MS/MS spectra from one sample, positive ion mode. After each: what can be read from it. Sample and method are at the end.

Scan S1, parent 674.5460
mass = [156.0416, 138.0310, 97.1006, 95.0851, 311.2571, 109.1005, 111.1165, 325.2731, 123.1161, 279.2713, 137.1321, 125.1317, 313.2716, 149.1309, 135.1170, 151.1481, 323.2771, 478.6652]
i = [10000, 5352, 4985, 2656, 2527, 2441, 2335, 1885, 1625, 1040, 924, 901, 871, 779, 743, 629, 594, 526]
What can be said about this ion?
Ion C38H77NO6P+, likely [M+H]+ of C38H76NO6P; structure open. Confidence 0.81. Eluted at 1214 s.
Fragment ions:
  95.0851 C7H11+
  97.1006 C7H13+
  109.1005 C8H13+
  111.1165 C8H15+
  123.1161 C9H15+
  125.1317 C9H17+
  135.1170 C10H15+
  137.1321 C10H17+
  138.0310 C3H9NO3P+
  151.1481 C11H19+
  156.0416 C3H11NO4P+
  311.2571 C19H35O3+
  325.2731 C20H37O3+

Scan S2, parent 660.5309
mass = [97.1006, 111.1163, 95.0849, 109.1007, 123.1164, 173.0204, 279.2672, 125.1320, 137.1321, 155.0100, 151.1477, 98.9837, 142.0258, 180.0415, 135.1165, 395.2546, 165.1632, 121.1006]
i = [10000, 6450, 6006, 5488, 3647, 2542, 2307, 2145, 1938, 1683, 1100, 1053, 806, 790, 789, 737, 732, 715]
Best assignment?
Ion formula probably C37H75NO6P+. Confidence 0.87. Eluted at 1222 s.
Fragment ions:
  95.0849 C7H11+
  97.1006 C7H13+
  98.9837 H4O4P+
  109.1007 C8H13+
  111.1163 C8H15+
  121.1006 C9H13+
  123.1164 C9H15+
  125.1320 C9H17+
  135.1165 C10H15+
  137.1321 C10H17+
  142.0258 C2H9NO4P+
  151.1477 C11H19+
  155.0100 C3H8O5P+
  165.1632 C12H21+
  173.0204 C3H10O6P+
  180.0415 C5H11NO4P+
  279.2672 C19H35O+
  395.2546 C19H40O6P+

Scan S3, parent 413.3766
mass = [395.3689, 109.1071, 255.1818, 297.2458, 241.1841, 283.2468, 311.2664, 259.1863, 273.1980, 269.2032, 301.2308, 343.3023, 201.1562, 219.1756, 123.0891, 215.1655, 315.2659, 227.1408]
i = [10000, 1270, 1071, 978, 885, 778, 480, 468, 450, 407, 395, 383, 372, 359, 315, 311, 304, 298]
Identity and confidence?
Ion formula probably C29H49O+. Eluted at 1213 s.

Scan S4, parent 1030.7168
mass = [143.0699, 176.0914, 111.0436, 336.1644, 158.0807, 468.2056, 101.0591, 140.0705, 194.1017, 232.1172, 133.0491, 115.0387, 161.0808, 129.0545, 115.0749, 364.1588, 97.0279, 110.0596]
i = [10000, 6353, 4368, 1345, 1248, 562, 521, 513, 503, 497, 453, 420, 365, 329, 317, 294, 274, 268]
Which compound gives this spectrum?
Low-mass fragments fit 158.0807 C7H12NO3+, 143.0699 C7H11O3+, 140.0705 C7H10NO2+, 111.0436 C6H7O2+, 101.0591 C5H9O2+. Eluted at 1169 s.

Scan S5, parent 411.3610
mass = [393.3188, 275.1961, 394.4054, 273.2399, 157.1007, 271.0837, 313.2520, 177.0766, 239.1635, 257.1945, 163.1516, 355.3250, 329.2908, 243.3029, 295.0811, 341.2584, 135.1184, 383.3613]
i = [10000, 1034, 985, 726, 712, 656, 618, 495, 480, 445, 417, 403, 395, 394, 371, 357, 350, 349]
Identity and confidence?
Ion formula probably C29H47O+. A better scan would help confirm this. Eluted at 1210 s.

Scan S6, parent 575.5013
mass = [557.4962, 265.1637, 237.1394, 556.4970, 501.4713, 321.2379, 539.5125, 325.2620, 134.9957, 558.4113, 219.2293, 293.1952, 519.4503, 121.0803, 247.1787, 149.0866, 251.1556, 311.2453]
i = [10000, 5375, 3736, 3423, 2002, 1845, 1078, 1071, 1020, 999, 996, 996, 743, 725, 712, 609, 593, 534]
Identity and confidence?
Ion formula probably C37H67O4+. Eluted at 1177 s.

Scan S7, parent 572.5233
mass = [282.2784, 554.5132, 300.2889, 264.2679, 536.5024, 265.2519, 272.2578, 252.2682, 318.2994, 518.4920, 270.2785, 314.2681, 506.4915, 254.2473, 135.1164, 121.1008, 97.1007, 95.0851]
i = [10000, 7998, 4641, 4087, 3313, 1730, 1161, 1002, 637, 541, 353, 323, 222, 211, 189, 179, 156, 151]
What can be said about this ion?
Tentatively the lipid Cer 34:0;O4 (C34H69NO5, [M+H]+). Confidence 0.56. Eluted at 1158 s.
Fragment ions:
  252.2682 C17H34N+
  264.2679 C18H34N+
  265.2519 C18H33O+
  272.2578 C16H34NO2+
  282.2784 C18H36NO+
  300.2889 C18H38NO2+
  318.2994 C18H40NO3+
  518.4920 C34H64NO2+
  536.5024 C34H66NO3+
  554.5132 C34H68NO4+

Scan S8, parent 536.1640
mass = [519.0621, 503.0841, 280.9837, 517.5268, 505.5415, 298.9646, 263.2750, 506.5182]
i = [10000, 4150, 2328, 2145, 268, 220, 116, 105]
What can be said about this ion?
Likely siloxane background ion. A better scan would help confirm this. Confidence 0.93. Eluted at 1159 s.

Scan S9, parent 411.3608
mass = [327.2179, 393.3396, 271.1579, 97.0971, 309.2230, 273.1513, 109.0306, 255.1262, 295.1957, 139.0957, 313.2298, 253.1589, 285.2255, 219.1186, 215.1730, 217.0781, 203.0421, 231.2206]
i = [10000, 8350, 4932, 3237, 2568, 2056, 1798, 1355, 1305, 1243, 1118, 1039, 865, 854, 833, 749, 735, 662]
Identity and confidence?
The ion is C29H47O+. A better scan would help confirm this. Much of the strong signal is not assigned to this ion. Eluted at 1169 s.

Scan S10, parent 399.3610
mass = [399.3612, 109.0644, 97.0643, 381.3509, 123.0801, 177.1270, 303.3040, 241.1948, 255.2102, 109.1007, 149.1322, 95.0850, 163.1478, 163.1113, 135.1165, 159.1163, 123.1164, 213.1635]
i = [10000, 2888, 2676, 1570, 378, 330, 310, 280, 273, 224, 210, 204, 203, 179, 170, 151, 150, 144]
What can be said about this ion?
[M+H]+ of C28H46O; best candidate, uncertain: campest-4-en-3-one, CC(C)C(C)CCC(C)C1CCC2C3CCC4=CC(=O)CCC4(C)C3CCC12C. Class: Steroids and steroid derivatives. Confidence 0.67. Eluted at 1162 s.
Fragment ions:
  95.0850 C7H11+
  97.0643 C6H9O+
  109.0644 C7H9O+
  109.1007 C8H13+
  123.0801 C8H11O+
  123.1164 C9H15+
  135.1165 C10H15+
  149.1322 C11H17+
  159.1163 C12H15+
  163.1113 C11H15O+
  163.1478 C12H19+
  177.1270 C12H17O+
  213.1635 C16H21+
  241.1948 C18H25+
  255.2102 C19H27+
  303.3040 C22H39+
  381.3509 C28H45+
  399.3612 C28H47O+ precursor
Structure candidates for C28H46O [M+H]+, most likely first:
  campest-4-en-3-one, CC(C)C(C)CCC(C)C1CCC2C3CCC4=CC(=O)CCC4(C)C3CCC12C (0.67)
  CCC(C)CCCC(C)C1CCC2C3CCC4=CC(=O)CCC4(C)C3CCC12C (0.03)
  something else (0.30)

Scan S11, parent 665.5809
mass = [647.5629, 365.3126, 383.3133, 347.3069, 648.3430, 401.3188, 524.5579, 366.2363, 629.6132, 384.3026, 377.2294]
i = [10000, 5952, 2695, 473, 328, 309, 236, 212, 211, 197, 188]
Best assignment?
The ion is C40H77N2O5+. A better scan would help confirm this. Eluted at 1225 s.

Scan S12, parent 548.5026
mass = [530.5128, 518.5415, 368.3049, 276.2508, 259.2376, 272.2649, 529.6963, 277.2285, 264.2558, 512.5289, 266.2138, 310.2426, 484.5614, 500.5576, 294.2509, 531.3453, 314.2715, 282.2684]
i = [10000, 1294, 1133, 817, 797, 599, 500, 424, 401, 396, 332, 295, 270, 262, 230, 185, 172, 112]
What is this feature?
The ion is C35H66NO3+. A better scan would help confirm this. Much of the strong signal is not assigned to this ion. Eluted at 1195 s.

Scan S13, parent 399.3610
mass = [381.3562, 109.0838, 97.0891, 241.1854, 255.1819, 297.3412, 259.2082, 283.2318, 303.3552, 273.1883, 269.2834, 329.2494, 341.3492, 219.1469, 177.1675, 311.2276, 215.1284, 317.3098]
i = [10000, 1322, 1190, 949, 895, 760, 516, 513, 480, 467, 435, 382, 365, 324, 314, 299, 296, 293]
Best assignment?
Ion formula probably C28H47O+. Eluted at 1162 s.

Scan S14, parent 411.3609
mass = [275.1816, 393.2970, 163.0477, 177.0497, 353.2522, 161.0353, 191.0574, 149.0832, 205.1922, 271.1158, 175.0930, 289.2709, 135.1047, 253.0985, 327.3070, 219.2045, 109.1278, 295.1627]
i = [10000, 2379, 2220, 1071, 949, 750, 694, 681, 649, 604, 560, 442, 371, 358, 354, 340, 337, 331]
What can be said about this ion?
The ion is C29H47O+. A better scan would help confirm this. Much of the strong signal is not assigned to this ion. Eluted at 1188 s.

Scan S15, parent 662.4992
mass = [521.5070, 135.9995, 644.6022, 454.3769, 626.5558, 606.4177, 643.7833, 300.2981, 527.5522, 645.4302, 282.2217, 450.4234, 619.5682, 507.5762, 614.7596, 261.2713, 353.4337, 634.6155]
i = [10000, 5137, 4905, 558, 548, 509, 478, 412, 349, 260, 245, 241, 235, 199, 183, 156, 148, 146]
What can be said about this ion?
Likely inorganic or metal-containing ion. Confidence 0.80. Eluted at 1197 s.

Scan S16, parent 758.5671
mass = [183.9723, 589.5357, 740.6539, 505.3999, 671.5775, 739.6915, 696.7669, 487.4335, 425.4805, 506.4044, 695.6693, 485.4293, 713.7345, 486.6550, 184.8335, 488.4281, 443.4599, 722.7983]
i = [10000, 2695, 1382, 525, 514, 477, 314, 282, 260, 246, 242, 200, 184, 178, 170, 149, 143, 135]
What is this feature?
Ion formula probably C42H81NO8P+. A better scan would help confirm this. Much of the strong signal is not assigned to this ion. Eluted at 1197 s.

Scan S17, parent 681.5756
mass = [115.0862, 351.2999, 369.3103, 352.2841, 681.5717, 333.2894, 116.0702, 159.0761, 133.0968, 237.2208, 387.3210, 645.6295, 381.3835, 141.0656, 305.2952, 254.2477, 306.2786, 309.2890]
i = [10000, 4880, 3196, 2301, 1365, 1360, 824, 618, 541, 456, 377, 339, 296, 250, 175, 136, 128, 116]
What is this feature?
[M+H]+ of C40H76N2O6; a weak lead is CCCCCCCCCCCCCC(CC(=O)NC(CCCN)C(=O)O)OC(=O)CC(O)CCCCCCCC1CC1CCCCCC or something close to it. Confidence 0.52. Eluted at 1156 s.
Fragment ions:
  115.0862 C5H11N2O+
  116.0702 C5H10NO2+
  133.0968 C5H13N2O2+
  159.0761 C6H11N2O3+
  237.2208 C16H29O+
  333.2894 C21H37N2O+
  351.2999 C21H39N2O2+
  352.2841 C21H38NO3+
  369.3103 C21H41N2O3+
  681.5717 C40H77N2O6+ precursor
Structure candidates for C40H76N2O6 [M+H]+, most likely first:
  CCCCCCCCCCCCCC(CC(=O)NC(CCCN)C(=O)O)OC(=O)C(O)CCCCCCCCC1CC1CCCCCC (0.30)
  CCCCCCCCCCCCCC(CC(=O)NC(CCCN)C(=O)O)OC(=O)CC(O)CCCCCCCC1CC1CCCCCC (0.30)
  something else (0.40)

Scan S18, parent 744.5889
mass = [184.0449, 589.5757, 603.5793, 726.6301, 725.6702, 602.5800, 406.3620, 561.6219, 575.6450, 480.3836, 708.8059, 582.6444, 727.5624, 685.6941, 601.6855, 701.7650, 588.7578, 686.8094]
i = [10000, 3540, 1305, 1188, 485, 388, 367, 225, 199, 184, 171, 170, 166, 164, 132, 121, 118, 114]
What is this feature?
Ion formula probably C42H83NO7P+. A better scan would help confirm this. Eluted at 1220 s.

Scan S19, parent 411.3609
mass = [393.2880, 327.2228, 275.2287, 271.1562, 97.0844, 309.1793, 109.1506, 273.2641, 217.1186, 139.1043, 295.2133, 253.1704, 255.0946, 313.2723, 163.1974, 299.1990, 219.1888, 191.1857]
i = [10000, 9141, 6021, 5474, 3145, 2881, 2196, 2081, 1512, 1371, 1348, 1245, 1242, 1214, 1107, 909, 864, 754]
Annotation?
The ion is C29H47O+. A better scan would help confirm this. Much of the strong signal is not assigned to this ion. Eluted at 1178 s.

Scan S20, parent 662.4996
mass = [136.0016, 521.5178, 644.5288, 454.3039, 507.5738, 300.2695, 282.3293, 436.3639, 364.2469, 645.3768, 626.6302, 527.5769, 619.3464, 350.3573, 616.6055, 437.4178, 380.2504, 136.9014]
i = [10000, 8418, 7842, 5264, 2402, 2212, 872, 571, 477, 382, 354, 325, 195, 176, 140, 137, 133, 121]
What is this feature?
Likely inorganic or metal-containing ion. A better scan would help confirm this. Confidence 0.78. Eluted at 1179 s.

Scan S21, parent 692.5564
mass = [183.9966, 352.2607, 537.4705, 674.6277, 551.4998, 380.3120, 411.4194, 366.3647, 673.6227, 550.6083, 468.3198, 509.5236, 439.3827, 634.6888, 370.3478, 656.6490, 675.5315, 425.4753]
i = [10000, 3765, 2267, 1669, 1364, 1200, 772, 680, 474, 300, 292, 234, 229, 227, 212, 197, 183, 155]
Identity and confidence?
Ion formula probably C38H79NO7P+. A better scan would help confirm this. Much of the strong signal is not assigned to this ion. Eluted at 1158 s.

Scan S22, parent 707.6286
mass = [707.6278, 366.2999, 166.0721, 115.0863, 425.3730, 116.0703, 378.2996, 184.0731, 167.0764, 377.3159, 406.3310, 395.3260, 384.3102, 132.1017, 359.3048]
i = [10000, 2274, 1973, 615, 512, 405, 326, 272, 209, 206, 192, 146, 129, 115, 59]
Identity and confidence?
Ion formula probably C43H83N2O5+. Confidence 0.56. Eluted at 1201 s.
Fragment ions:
  115.0863 C5H11N2O+
  116.0703 C5H10NO2+
  132.1017 C6H14NO2+
  184.0731 C9H12O4+•
  366.2999 C22H40NO3+
  377.3159 C23H41N2O2+
  378.2996 C23H40NO3+
  384.3102 C22H42NO4+
  395.3260 C23H43N2O3+
  406.3310 C25H44NO3+
  425.3730 C25H49N2O3+
  707.6278 C43H83N2O5+ precursor
Structure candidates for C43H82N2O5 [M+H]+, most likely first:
  CCCCCCCCC=CCCCCCCCC(=O)OC(CCCCCCCCCCC)CCCCCCCC(=O)NC(CCCN)C(=O)O (0.41)
  CCCCCCCCC=CC(CCCCCCC(=O)NC(CCCN)C(=O)O)OC(=O)CCCCCCCCCCCCCCCCCCC (0.05)
  something else (0.54)

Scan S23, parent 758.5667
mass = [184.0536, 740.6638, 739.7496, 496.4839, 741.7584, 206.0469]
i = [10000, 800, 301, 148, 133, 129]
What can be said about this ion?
Ion formula probably C42H81NO8P+. A better scan would help confirm this. Eluted at 1176 s.

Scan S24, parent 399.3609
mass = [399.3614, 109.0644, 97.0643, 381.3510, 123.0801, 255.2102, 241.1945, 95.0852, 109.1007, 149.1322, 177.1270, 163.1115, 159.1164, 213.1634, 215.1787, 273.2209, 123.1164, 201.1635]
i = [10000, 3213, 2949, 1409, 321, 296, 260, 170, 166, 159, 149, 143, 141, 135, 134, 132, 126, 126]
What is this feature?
[M+H]+ of C28H46O; best candidate, uncertain: campest-4-en-3-one, CC(C)C(C)CCC(C)C1CCC2C3CCC4=CC(=O)CCC4(C)C3CCC12C. Class: Steroids and steroid derivatives. Confidence 0.68. Eluted at 1170 s.
Fragment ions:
  95.0852 C7H11+
  97.0643 C6H9O+
  109.0644 C7H9O+
  109.1007 C8H13+
  123.0801 C8H11O+
  149.1322 C11H17+
  159.1164 C12H15+
  163.1115 C11H15O+
  177.1270 C12H17O+
  213.1634 C16H21+
  215.1787 C16H23+
  241.1945 C18H25+
  255.2102 C19H27+
  273.2209 C19H29O+
  381.3510 C28H45+
  399.3614 C28H47O+ precursor
Structure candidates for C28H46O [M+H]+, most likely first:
  campest-4-en-3-one, CC(C)C(C)CCC(C)C1CCC2C3CCC4=CC(=O)CCC4(C)C3CCC12C (0.68)
  CCC(C)CCCC(C)C1CCC2C3CCC4=CC(=O)CCC4(C)C3CCC12C (0.03)
  something else (0.29)

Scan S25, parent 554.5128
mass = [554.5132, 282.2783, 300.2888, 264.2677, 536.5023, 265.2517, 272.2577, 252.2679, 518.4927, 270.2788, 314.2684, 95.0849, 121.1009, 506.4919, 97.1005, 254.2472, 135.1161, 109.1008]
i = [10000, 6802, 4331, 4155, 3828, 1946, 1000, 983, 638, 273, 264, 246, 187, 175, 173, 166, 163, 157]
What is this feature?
Likely the lipid Cer 34:1;O3 (C34H67NO4, [M+H]+). Confidence 0.76. Eluted at 1162 s.
Fragment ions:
  252.2679 C17H34N+
  264.2677 C18H34N+
  265.2517 C18H33O+
  270.2788 C17H36NO+
  272.2577 C16H34NO2+
  282.2783 C18H36NO+
  300.2888 C18H38NO2+
  518.4927 C34H64NO2+
  536.5023 C34H66NO3+
  554.5132 C34H68NO4+ precursor

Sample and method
Source given for the study: soil microbial community
Acquired on: LTQ Orbitrap Velos Pro
Time: 180 min after wet-up
Material: arid grassland soil
Method: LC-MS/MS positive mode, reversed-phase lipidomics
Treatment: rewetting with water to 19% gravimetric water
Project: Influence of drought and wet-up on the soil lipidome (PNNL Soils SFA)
